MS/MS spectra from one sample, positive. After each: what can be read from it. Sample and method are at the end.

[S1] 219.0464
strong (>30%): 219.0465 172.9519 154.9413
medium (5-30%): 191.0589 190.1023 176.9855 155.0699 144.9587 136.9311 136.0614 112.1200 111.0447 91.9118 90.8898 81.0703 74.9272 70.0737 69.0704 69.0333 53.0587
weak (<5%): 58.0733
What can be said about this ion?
Best ion formula, uncertain: C6H12NaO7+. Another ion of the same compound would help confirm this. Much of the strong signal is not assigned to this ion. Retention time: 2.2 min.

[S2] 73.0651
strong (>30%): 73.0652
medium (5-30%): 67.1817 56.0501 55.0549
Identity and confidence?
Likely formula C4H8O ([M+H]+, ion C4H9O+). Retention time: 2.2 min.

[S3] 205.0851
strong (>30%): 149.0230 [C8H5O3+ (*C(=O)c1ccccc1C(=O)O)]
medium (5-30%): 186.9580 163.9398 141.9585 128.9505 118.9424 114.9715 113.9637 96.9610 87.0444 [C4H7O2+] 85.0289 [C4H5O2+] 57.0706 [C4H9+ (*CCCC)]
weak (<5%): 121.1012 90.9481
Best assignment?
Likely Monobutyl phthalate, CCCCOC(=O)c1ccccc1C(=O)O (C12H14O4, [M+H-H2O]+). Class: Benzene and substituted derivatives. (p = 0.76). Retention time: 2.2 min.
Structure candidates for C12H14O4 [M+H-H2O]+, most likely first: Monobutyl phthalate, CCCCOC(=O)c1ccccc1C(=O)O, p=0.76 | other, p=0.24

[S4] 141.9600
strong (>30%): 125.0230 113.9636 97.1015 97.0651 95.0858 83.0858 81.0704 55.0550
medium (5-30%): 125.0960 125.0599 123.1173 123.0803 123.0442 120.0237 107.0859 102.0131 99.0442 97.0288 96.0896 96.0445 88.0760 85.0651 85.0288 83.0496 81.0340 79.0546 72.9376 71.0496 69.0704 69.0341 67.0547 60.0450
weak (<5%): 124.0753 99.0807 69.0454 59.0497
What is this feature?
No formula scored well. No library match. Retention time: 2.2 min.

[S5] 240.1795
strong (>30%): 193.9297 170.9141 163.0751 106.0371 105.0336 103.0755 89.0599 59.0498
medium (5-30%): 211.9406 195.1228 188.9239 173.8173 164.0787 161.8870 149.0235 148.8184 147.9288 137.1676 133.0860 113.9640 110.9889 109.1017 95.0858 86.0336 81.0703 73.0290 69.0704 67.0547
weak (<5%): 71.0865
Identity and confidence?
Composition C10H26NO5+; not identified further. Much of the strong signal is not assigned to this ion. Retention time: 2.2 min.

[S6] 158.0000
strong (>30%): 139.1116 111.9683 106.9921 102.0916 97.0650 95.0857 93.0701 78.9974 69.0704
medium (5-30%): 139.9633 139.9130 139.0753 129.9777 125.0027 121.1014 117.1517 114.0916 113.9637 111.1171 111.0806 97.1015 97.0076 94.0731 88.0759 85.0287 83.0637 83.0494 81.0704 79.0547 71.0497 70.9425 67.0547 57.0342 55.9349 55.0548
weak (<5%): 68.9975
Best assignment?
By mass alone: 57.0342 C3H5O+. No formula scored well. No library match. Retention time: 2.2 min.

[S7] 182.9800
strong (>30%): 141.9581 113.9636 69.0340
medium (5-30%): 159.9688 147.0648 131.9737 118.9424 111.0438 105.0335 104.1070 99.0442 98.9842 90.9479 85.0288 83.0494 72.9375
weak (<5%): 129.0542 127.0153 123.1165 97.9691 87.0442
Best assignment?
Likely inorganic or metal-containing ion. (p = 0.80). Retention time: 2.2 min.

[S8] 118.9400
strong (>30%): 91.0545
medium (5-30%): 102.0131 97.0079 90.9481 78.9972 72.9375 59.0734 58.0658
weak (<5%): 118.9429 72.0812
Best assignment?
No formula scored well. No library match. Retention time: 2.2 min.

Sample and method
The study covers: Bacteria, Fungi
Acquired on: Q Exactive Plus
Material: building material coupon swab
Setting: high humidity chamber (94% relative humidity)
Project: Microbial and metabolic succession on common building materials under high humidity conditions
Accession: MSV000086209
